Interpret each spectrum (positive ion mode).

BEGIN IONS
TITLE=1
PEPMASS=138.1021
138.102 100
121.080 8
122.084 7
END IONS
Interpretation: C7H12N3+; most likely C7H11N3 as [M+H]+. No structure assigned. RT = 13.5 min

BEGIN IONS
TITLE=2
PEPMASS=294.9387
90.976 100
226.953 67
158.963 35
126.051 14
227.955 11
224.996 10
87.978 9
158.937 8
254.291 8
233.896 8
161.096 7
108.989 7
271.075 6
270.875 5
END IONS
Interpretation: Probably not a sample metabolite as such: salt cluster ion, C4O4F6Na3+. RT = 13.5 min

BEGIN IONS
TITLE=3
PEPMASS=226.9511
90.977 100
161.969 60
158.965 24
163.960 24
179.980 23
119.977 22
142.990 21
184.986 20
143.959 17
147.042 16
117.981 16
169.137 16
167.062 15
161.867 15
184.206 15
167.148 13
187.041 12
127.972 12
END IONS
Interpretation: Likely inorganic or metal-containing ion. A better scan would help confirm this. RT = 13.5 min

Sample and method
Species: Citrus sinensis
Instrument: maXis 4G
Preparation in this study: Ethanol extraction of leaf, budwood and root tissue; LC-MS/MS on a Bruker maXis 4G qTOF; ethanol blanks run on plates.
Extract: ethanol
Genotype: rootstock Sour Orange
Setting: orchard grove
Disease rating: 1.5
Strain: Parson Brown scion
Health: Survivor
Material: Budwood
Dataset: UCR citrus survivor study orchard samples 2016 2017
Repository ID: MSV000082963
